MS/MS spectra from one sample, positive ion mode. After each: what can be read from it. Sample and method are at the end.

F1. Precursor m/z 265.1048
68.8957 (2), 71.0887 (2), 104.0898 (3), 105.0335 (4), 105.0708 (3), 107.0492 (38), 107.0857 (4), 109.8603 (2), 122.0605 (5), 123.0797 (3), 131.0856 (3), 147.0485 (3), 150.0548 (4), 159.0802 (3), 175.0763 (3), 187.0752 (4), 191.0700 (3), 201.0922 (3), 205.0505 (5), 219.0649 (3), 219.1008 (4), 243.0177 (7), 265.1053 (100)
Fragments with one fitting formula: 122.0605 C7H8NO+, 107.0857 C8H11+, 107.0492 C7H7O+. Observed at 2.6 min.

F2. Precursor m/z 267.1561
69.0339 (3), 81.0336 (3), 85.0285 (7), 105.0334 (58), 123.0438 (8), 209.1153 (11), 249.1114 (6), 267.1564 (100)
Ion formula probably C13H24NaO4+. This spectrum alone may not be enough to confirm it. Observed at 2.6 min.
Assigned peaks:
- 267.1564 = precursor
- 209.1153 = C10H18NaO3+
- 123.0438 = C7H7O2+
- 105.0334 = C7H5O+
- 85.0285 = C4H5O2+
- 81.0336 = C5H5O+
- 69.0339 = C4H5O+

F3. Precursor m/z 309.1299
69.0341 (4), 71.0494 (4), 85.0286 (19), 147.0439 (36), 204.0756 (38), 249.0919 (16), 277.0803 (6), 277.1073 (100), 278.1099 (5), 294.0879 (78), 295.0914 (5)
The ion is C14H22NaO6+. This ion alone may not settle the call. Observed at 2.6 min.

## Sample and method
Acquired on: Q Exactive
Study design: Fecal metabolomics of rats on a control or prebiotic diet, housed under normal light-dark cycles (NLD) or chronic disruption of rhythms (CDR), with sleep disruption (SD) or home cage (HC) conditions. The study asks how diet and circadian disruption change the gut metabolome.
Preparation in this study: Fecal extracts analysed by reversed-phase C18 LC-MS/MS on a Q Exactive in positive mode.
This injection: run type: medium control
Title: ONR Primary - Rat - fecal
